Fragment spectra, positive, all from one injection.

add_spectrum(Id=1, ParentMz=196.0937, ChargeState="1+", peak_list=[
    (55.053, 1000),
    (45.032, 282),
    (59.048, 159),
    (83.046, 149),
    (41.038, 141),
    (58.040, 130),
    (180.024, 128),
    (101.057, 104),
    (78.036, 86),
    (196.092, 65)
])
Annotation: Composition C10H14NO3+; not identified further. This scan alone may not settle the call. It comes off at 4.1 min. Energy setting: 20.
Annotated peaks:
41.038 C3H5+
45.032 C2H5O+
55.053 C4H7+
59.048 C3H7O+

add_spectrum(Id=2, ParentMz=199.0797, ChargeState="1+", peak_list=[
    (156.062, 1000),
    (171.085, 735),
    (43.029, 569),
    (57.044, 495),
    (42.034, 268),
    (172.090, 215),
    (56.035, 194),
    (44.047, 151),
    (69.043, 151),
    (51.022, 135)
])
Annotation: Ion C7H11N4O3+, likely [M+H]+ of C7H10N4O3; structure open. It comes off at 4.1 min. Energy setting: 20.
Candidates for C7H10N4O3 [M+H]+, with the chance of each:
N-(2-amino-4,6-dimethoxypyrimidin-5-yl)formamide, COc1nc(N)nc(OC)c1NC=O, p=0.07
6-Amino-5-formamido-1,3-dimethyluracil, Cn1c(N)c(NC=O)c(=O)n(C)c1=O, p=0.04
other, p=0.89
Annotated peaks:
42.034 C2H4N+
44.047 C2H6N+
51.022 C4H3+
57.044 C2H5N2+
69.043 C3H5N2+
171.085 C6H11N4O2+ loss of CO

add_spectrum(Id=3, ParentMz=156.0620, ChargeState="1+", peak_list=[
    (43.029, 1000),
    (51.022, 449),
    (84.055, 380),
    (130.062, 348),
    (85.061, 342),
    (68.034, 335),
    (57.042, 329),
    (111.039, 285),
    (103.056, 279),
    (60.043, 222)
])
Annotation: Fragments with one fitting formula: 60.043 C2H6NO+. No formula scored well. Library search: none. It comes off at 4.1 min. Energy setting: 20.

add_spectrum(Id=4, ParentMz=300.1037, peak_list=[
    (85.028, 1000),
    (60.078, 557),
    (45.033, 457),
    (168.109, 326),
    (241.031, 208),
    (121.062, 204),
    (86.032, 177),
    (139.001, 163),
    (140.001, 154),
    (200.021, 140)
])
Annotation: Tentative composition C13H18NO7+. This scan alone may not settle the call. It comes off at 4.1 min. Energy setting: 20.
Annotated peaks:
45.033 C2H5O+
85.028 C4H5O2+
241.031 C10H9O7+ loss of C3H9N

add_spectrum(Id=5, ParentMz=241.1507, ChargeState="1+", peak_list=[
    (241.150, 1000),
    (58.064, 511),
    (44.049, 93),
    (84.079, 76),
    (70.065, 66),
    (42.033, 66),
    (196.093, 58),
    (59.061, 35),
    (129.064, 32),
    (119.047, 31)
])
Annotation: Tentative composition C12H21N2O3+. It comes off at 4.1 min. Energy setting: 20.
Annotated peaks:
42.033 C2H4N+
44.049 C2H6N+
58.064 C3H8N+
59.061 C2H7N2+
70.065 C4H8N+
84.079 C5H10N+
119.047 C8H7O+
129.064 C5H9N2O2+

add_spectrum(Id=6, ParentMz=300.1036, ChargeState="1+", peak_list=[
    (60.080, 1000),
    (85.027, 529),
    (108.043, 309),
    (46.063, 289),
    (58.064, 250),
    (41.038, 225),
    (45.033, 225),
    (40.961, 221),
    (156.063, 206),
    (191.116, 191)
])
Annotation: Tentative composition C13H18NO7+. This scan alone may not settle the call. It comes off at 4.1 min. Energy setting: 20.
Annotated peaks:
41.038 C3H5+
45.033 C2H5O+
46.063 C2H8N+
58.064 C3H8N+
60.080 C3H10N+
85.027 C4H5O2+
108.043 C6H6NO+

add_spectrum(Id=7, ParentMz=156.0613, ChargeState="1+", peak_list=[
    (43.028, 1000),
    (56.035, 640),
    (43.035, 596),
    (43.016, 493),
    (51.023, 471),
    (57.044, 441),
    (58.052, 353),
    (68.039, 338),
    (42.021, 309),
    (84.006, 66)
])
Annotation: Fragments with one fitting formula: 84.006 C3H2NO2+, 43.016 C2H3O+. No formula scored well. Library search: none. It comes off at 4.1 min. Energy setting: 20.

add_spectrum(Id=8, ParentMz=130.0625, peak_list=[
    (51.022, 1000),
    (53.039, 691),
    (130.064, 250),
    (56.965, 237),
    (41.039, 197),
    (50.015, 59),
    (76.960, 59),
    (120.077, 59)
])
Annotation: Fragments with one fitting formula: 53.039 C4H5+, 41.039 C3H5+. No formula scored well. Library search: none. It comes off at 4.1 min. Energy setting: 20.

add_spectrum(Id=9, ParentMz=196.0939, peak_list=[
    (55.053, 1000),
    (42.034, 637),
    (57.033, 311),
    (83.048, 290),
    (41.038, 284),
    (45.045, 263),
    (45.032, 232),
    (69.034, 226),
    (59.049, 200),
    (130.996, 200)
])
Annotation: Tentative composition C10H14NO3+. This scan alone may not settle the call. It comes off at 4.1 min. Energy setting: 20.
Annotated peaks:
41.038 C3H5+
42.034 C2H4N+
45.032 C2H5O+
55.053 C4H7+
57.033 C3H5O+
59.049 C3H7O+
69.034 C4H5O+
83.048 C5H7O+

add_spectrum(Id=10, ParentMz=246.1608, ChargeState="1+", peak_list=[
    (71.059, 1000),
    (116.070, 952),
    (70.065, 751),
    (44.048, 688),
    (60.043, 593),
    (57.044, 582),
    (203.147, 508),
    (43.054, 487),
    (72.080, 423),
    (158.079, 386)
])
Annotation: Fragments with one fitting formula: 72.080 C4H10N+, 71.059 C3H7N2+, 70.065 C4H8N+, 60.043 C2H6NO+, 57.044 C2H5N2+, 44.048 C2H6N+, 43.054 C3H7+. Commonly read as 70.065 (proline immonium), though other structures fit. No formula scored well. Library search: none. It comes off at 4.1 min. Energy setting: 20.

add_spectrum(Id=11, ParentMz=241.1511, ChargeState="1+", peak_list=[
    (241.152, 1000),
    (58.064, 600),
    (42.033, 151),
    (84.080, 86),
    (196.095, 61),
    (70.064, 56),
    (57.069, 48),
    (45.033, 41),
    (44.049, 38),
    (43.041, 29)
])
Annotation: Tentative composition C12H21N2O3+. It comes off at 4.1 min. Energy setting: 20.
Annotated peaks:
42.033 C2H4N+
44.049 C2H6N+
45.033 C2H5O+
57.069 C4H9+
58.064 C3H8N+
70.064 C4H8N+
84.080 C5H10N+
196.095 C10H14NO3+ loss of C2H7N
241.152 C12H21N2O3+ (precursor)

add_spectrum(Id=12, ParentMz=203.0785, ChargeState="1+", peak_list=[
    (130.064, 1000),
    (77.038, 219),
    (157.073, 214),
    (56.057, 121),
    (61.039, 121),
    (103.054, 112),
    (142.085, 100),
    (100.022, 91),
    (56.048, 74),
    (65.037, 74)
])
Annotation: Ion C11H11N2O2+, likely [M+H]+ of C11H10N2O2; structure open. This scan alone may not settle the call. It comes off at 4.1 min. Energy setting: 20.
Candidates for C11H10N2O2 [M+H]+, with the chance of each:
Imino-tryptophan, N=C(Cc1c[nH]c2ccccc12)C(=O)O, p=0.09
2-(1H-1,4-benzodiazepin-3-yl)acetic acid, O=C(O)CC1=CNc2ccccc2C=N1, p=0.03
other, p=0.88
Annotated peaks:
56.048 C3H6N+
65.037 C5H5+
77.038 C6H5+
103.054 C8H7+
130.064 C9H8N+ loss of C2H3NO2
157.073 C10H9N2+ loss of CH2O2

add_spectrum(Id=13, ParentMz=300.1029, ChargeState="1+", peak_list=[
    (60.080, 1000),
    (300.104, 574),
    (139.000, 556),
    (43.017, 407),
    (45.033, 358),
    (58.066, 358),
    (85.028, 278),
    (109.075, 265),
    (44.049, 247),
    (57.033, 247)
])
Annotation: Tentative composition C13H18NO7+. This scan alone may not settle the call. It comes off at 4.1 min. Energy setting: 20.
Annotated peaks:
43.017 C2H3O+
44.049 C2H6N+
45.033 C2H5O+
57.033 C3H5O+
58.066 C3H8N+
60.080 C3H10N+
85.028 C4H5O2+
300.104 C13H18NO7+ (precursor)

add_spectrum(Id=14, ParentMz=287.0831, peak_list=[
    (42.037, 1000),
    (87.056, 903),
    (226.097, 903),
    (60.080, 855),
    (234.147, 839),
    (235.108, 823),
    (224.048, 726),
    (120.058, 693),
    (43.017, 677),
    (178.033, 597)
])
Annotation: Fragments with one fitting formula: 87.056 C3H7N2O+, 60.080 C3H10N+, 43.017 C2H3O+. No formula scored well. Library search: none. It comes off at 4.1 min. Energy setting: 20.

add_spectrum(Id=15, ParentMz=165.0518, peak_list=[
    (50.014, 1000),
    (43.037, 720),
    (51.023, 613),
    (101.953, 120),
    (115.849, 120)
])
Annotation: Composition C9H9O3+; not identified further. This scan alone may not settle the call. It comes off at 4.2 min. Energy setting: 20.
Annotated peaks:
51.023 C4H3+

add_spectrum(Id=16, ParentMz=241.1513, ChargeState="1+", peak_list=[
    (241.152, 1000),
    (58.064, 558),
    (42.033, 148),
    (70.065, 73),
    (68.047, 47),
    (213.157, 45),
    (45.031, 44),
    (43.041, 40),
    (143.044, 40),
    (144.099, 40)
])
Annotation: Tentative composition C12H21N2O3+. It comes off at 4.2 min. Energy setting: 20.
Annotated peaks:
42.033 C2H4N+
58.064 C3H8N+
68.047 C4H6N+
70.065 C4H8N+
143.044 C5H7N2O3+ loss of C7H14
213.157 C11H21N2O2+ loss of CO
241.152 C12H21N2O3+ (precursor)

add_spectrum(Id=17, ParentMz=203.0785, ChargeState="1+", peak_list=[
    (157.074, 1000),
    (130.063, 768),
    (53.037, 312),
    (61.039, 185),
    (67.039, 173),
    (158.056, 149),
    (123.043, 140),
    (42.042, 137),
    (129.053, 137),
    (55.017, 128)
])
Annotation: Tentative composition C11H11N2O2+. This scan alone may not settle the call. It comes off at 4.2 min. Energy setting: 20.
Annotated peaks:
53.037 C4H5+
55.017 C3H3O+
123.043 C7H7O2+ loss of C4H4N2
130.063 C9H8N+ loss of C2H3NO2
157.074 C10H9N2+ loss of CH2O2

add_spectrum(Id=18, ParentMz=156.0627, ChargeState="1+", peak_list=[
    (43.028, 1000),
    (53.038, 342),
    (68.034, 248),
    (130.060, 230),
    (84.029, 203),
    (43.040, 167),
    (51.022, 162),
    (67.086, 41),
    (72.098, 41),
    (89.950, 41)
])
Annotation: Tentative composition C7H10NO3+. This scan alone may not settle the call. Much of the strong signal is not assigned to this ion. It comes off at 4.2 min. Energy setting: 20.

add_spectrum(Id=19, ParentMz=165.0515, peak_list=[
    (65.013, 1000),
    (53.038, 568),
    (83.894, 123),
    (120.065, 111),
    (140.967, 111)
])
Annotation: Composition C9H9O3+; not identified further. This scan alone may not settle the call. Much of the strong signal is not assigned to this ion. It comes off at 4.2 min. Energy setting: 20.

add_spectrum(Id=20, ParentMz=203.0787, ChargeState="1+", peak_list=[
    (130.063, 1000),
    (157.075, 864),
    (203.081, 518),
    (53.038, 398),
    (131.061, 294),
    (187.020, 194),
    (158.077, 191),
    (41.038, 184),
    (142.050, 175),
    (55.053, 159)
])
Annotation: Ion C11H11N2O2+, likely [M+H]+ of C11H10N2O2; structure open. This scan alone may not settle the call. It comes off at 4.2 min. Energy setting: 20.
Candidates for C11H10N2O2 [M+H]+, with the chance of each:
Imino-tryptophan, N=C(Cc1c[nH]c2ccccc12)C(=O)O, p=0.09
2-(1H-1,4-benzodiazepin-3-yl)acetic acid, O=C(O)CC1=CNc2ccccc2C=N1, p=0.03
other, p=0.88
Annotated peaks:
41.038 C3H5+
53.038 C4H5+
55.053 C4H7+
130.063 C9H8N+ loss of C2H3NO2
131.061 C8H7N2+ loss of C3H4O2
157.075 C10H9N2+ loss of CH2O2
203.081 C11H11N2O2+ (precursor)

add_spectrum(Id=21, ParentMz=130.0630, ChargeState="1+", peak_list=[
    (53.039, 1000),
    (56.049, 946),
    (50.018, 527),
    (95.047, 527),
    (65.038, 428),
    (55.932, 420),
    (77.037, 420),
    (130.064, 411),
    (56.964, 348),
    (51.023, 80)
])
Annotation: Composition C9H8N+; not identified further. This scan alone may not settle the call. It comes off at 4.2 min. Energy setting: 20.

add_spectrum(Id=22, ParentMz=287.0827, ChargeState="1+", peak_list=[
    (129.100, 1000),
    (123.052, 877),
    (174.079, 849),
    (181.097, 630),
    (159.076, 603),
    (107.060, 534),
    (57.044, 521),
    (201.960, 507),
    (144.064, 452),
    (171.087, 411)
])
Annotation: Fragments with one fitting formula: 57.044 C2H5N2+. Ranked ion formulas (unconfirmed): C11H15N2O7+ (75% of fragment height). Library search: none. It comes off at 4.2 min. Energy setting: 20.

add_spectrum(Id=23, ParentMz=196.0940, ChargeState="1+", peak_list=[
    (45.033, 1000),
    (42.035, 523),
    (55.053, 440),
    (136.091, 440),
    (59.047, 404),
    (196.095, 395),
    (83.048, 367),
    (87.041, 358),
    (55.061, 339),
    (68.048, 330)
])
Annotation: Tentative composition C10H14NO3+. This scan alone may not settle the call. It comes off at 4.2 min. Energy setting: 20.
Annotated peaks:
42.035 C2H4N+
45.033 C2H5O+
55.053 C4H7+
59.047 C3H7O+
68.048 C4H6N+
83.048 C5H7O+
196.095 C10H14NO3+ (precursor)

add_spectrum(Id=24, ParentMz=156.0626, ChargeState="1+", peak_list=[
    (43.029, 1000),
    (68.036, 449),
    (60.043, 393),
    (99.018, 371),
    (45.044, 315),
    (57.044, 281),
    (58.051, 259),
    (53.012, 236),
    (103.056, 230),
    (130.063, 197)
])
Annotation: Tentative composition C7H10NO3+. This scan alone may not settle the call. Much of the strong signal is not assigned to this ion. It comes off at 4.2 min. Energy setting: 20.

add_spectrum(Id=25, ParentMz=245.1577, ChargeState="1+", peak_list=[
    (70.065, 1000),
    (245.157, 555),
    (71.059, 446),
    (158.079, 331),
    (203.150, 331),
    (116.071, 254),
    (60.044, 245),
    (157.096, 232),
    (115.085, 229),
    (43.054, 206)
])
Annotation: Ion C10H21N4O3+, likely [M+H]+ of C10H20N4O3; structure open. It comes off at 4.2 min. Energy setting: 20.
Candidates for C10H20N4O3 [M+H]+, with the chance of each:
CN=C(NC)NCCCC(NC(C)=O)C(=O)O (in silico), p=0.21
other, p=0.79
Annotated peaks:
43.054 C3H7+
60.044 C2H6NO+
70.065 C4H8N+
71.059 C3H7N2+
115.085 C5H11N2O+
116.071 C5H10NO2+
157.096 C7H13N2O2+ loss of C3H8N2O
203.150 C8H19N4O2+ loss of C2H2O
245.157 C10H21N4O3+ (precursor)

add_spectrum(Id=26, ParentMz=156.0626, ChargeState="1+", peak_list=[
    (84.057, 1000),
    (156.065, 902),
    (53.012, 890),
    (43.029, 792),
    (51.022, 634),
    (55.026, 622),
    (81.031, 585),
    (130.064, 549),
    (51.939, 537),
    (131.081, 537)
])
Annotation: Tentative composition C7H10NO3+. This scan alone may not settle the call. Much of the strong signal is not assigned to this ion. It comes off at 4.2 min. Energy setting: 20.

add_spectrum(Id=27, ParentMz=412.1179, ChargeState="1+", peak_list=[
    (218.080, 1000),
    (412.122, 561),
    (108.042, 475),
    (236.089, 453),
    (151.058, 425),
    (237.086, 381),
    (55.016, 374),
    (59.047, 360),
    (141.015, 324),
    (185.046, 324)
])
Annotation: Precursor loses C6H8O6 to 236.089. Fragments with one fitting formula: 59.047 C3H7O+, 55.016 C3H3O+. Ranked ion formulas (unconfirmed): C17H22N3O7S+ (100% of fragment height). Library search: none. It comes off at 4.2 min. Energy setting: 20.

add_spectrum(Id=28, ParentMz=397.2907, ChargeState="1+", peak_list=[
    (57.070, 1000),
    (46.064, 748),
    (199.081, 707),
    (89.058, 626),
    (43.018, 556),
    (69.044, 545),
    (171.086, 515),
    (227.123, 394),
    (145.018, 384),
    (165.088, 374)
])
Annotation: Fragments with one fitting formula: 89.058 C4H9O2+, 69.044 C3H5N2+, 57.070 C4H9+, 46.064 C2H8N+, 43.018 C2H3O+. Commonly read as 89.058 (polyethylene glycol unit), though other structures fit. No formula scored well. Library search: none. It comes off at 4.2 min. Energy setting: 20.

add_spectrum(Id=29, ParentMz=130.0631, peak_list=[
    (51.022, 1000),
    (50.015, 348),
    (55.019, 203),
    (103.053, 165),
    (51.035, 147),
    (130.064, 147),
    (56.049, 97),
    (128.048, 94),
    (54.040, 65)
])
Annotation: Tentative composition C9H8N+. This scan alone may not settle the call. It comes off at 4.2 min. Energy setting: 20.
Annotated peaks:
51.022 C4H3+ loss of C5H5N
103.053 C8H7+ loss of HCN
130.064 C9H8N+ (precursor)

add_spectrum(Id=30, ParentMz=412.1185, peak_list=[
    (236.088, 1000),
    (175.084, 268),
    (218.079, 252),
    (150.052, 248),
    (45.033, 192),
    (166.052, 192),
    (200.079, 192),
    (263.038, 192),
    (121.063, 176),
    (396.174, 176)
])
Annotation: Precursor loses C6H8O6 to 236.088. Fragments with one fitting formula: 45.033 C2H5O+. No formula scored well. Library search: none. It comes off at 4.2 min. Energy setting: 20.

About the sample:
Species: Homo sapiens
Instrument: Bruker TIMS tof MS
Extract: FASP filtrate
Material: urine
Sample: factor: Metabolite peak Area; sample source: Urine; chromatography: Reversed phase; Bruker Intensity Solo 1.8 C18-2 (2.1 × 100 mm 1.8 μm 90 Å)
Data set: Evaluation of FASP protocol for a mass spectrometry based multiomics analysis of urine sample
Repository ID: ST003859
